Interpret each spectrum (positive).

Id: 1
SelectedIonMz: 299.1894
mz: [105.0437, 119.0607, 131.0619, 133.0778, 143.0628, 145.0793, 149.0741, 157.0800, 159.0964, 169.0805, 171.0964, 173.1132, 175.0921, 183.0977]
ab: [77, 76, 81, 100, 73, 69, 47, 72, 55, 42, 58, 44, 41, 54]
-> No confident match or formula. It comes off at 220 s.

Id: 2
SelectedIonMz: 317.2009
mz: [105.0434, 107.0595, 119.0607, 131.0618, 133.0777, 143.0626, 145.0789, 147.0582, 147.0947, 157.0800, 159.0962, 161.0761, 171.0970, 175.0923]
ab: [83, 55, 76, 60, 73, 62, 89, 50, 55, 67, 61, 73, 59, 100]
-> Fragments with one fitting formula: 119.0607 C7H7N2+. It comes off at 220 s.

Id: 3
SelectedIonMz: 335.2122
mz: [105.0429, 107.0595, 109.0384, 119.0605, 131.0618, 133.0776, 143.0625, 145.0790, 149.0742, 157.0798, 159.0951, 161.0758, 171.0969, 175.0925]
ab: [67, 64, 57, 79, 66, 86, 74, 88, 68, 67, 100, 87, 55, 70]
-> Fragments with one fitting formula: 119.0605 C7H7N2+. It comes off at 221 s.

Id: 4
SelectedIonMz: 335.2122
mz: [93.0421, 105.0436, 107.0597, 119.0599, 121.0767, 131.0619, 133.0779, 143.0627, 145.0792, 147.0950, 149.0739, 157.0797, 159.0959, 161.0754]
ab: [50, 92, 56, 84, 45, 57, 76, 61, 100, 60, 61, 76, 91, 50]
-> Fragments with one fitting formula: 119.0599 C7H7N2+. It comes off at 222 s.

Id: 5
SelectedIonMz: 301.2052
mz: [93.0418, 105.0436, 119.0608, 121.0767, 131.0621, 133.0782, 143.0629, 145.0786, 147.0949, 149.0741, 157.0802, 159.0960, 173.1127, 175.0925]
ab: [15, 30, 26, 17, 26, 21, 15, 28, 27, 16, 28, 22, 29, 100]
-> Not annotated. It comes off at 224 s.

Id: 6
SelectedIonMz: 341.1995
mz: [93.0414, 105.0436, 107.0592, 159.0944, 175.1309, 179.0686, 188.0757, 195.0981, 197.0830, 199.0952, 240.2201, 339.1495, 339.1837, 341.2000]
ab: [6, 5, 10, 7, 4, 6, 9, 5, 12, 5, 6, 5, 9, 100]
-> Unknown. It comes off at 224 s.

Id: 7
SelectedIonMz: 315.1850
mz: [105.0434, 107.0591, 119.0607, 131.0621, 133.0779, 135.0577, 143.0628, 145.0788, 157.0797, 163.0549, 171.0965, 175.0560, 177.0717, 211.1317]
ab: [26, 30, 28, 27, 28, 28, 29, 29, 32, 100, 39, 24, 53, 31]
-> Fragments with one fitting formula: 119.0607 C7H7N2+. It comes off at 225 s.

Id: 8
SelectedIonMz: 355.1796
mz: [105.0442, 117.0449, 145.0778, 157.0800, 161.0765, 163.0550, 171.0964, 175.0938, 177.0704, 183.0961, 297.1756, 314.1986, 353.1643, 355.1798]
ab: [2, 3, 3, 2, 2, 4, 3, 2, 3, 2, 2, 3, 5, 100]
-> Fragments with one fitting formula: 117.0449 C7H5N2+, 105.0442 C6H5N2+. It comes off at 226 s.

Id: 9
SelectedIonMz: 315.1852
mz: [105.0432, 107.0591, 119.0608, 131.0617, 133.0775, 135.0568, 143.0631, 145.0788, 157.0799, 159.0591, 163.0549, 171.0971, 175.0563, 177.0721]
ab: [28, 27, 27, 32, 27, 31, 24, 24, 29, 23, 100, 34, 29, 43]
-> Fragments with one fitting formula: 119.0608 C7H7N2+. It comes off at 227 s.

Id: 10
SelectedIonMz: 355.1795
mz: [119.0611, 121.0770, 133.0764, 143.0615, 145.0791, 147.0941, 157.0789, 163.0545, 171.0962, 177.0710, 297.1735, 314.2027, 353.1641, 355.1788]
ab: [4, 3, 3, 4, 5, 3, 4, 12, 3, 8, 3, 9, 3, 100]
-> Fragments with one fitting formula: 163.0545 C13H7+. It comes off at 227 s.

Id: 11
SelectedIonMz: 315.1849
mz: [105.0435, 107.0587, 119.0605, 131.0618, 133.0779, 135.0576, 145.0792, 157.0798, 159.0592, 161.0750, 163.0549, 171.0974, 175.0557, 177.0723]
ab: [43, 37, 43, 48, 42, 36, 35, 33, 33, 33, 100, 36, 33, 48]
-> Fragments with one fitting formula: 119.0605 C7H7N2+. It comes off at 229 s.

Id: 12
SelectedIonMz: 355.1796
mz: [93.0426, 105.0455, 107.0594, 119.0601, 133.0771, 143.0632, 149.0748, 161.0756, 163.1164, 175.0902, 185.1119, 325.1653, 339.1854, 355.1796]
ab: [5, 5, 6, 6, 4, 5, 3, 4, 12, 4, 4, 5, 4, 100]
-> Fragments with one fitting formula: 119.0601 C7H7N2+. It comes off at 230 s.

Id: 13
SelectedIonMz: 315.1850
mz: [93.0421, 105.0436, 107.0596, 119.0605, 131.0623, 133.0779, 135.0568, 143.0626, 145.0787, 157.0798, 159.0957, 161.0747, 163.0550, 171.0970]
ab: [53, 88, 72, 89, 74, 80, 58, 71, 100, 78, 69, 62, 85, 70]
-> Fragments with one fitting formula: 119.0605 C7H7N2+. It comes off at 230 s.

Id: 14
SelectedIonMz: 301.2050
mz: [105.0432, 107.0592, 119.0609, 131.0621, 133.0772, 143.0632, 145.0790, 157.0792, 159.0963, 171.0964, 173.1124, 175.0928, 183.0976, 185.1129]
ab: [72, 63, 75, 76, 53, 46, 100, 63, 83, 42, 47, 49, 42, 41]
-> Unassigned. It comes off at 232 s.

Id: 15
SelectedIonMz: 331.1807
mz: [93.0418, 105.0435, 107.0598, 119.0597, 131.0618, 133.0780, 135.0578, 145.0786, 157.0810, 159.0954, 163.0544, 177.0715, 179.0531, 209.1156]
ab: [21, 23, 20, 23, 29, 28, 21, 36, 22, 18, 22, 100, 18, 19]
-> Fragments with one fitting formula: 107.0598 C6H7N2+. It comes off at 234 s.

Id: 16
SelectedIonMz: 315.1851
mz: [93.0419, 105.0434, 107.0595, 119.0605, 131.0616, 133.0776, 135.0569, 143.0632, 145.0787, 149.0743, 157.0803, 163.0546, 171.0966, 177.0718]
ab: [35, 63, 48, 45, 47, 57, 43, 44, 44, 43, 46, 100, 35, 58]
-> Fragments with one fitting formula: 163.0546 C13H7+, 119.0605 C7H7N2+. It comes off at 234 s.

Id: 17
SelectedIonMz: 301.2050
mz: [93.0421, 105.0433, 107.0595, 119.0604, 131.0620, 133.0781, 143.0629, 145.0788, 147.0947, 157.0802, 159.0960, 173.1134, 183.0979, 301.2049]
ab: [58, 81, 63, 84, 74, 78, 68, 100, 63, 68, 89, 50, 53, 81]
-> Not annotated. It comes off at 235 s.

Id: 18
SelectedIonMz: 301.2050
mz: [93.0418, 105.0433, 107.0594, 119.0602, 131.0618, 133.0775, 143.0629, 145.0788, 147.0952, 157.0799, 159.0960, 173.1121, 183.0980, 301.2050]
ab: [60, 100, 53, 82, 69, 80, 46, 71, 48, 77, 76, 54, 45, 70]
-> Not annotated. It comes off at 236 s.

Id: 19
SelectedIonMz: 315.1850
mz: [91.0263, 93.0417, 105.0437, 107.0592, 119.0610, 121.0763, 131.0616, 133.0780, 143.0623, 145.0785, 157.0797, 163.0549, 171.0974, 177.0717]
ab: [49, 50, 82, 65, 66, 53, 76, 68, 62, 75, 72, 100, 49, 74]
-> Fragments with one fitting formula: 121.0763 C7H9N2+. It comes off at 238 s.

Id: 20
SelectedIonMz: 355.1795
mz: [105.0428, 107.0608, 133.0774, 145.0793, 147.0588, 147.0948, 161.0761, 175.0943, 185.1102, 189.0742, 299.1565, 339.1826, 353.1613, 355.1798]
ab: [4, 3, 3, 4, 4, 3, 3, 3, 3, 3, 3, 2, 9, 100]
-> Fragments with one fitting formula: 107.0608 C6H7N2+. It comes off at 238 s.

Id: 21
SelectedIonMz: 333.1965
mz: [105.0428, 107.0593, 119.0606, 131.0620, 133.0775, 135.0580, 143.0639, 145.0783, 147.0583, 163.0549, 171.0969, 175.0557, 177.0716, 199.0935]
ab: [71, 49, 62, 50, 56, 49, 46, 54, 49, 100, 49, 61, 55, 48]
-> Fragments with one fitting formula: 119.0606 C7H7N2+. It comes off at 238 s.

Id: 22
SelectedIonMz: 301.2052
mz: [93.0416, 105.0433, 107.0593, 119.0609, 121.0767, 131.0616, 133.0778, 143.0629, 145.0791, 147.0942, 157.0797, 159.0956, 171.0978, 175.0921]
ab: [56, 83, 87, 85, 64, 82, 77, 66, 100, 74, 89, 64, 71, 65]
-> No confident match or formula. It comes off at 239 s.

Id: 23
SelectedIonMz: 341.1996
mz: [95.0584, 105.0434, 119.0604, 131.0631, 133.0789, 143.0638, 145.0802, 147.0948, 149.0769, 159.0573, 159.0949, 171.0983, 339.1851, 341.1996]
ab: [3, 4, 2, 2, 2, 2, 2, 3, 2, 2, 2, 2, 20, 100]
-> Fragments with one fitting formula: 119.0604 C7H7N2+. It comes off at 239 s.

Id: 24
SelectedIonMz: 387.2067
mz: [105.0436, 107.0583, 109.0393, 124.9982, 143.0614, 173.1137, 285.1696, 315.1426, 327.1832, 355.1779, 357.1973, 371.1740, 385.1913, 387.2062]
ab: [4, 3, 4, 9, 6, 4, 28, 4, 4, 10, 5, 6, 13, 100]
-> Fragments with one fitting formula: 109.0393 C5H5N2O+. It comes off at 241 s.

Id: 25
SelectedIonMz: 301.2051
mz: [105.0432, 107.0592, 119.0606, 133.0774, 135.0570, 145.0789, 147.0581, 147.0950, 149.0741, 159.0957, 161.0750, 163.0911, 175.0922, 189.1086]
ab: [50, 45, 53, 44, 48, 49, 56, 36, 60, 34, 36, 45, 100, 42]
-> No confident match or formula. It comes off at 242 s.

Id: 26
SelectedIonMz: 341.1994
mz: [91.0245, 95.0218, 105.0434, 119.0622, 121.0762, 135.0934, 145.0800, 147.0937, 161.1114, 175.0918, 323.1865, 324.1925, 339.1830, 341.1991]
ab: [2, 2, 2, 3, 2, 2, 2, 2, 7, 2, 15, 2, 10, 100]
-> Fragments with one fitting formula: 121.0762 C7H9N2+. It comes off at 243 s.

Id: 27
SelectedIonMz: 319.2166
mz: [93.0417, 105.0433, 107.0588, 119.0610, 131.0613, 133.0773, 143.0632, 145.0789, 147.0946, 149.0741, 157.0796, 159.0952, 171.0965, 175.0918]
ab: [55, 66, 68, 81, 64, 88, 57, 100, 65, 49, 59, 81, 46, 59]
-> No annotation. It comes off at 243 s.

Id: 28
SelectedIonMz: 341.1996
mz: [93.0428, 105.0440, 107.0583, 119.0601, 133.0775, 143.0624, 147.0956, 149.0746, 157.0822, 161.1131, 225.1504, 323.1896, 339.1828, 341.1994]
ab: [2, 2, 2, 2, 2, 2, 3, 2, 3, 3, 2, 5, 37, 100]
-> Mass differences fit H2O to 323.1896. Fragments with one fitting formula: 119.0601 C7H7N2+. Candidate ion formulas, none certain: C17H30N2O3P+ (42% of fragment height). It comes off at 244 s.

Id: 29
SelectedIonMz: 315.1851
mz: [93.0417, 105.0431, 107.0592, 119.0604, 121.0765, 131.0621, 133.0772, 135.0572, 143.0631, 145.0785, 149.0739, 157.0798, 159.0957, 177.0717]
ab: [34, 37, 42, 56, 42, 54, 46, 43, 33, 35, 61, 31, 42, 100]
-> Fragments with one fitting formula: 121.0765 C7H9N2+, 119.0604 C7H7N2+. It comes off at 246 s.

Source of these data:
Source: Sarcophyton glaucum
Mass spectrometer: maXis
Preparation in this study: Dried coral extracted with dichloromethane-methanol (1:1); reverse-phase C18 LC, ESI positive mode on a Bruker maXis QTOF.
Sample: extract: dichloromethane-methanol (1:1); setting: marine, 5-30 m depth; material: soft coral, dried; method: C18 reverse phase, ESI positive, maXis
Study: Indonesian Marine Soft Coral in Sabang Island 2020
MassIVE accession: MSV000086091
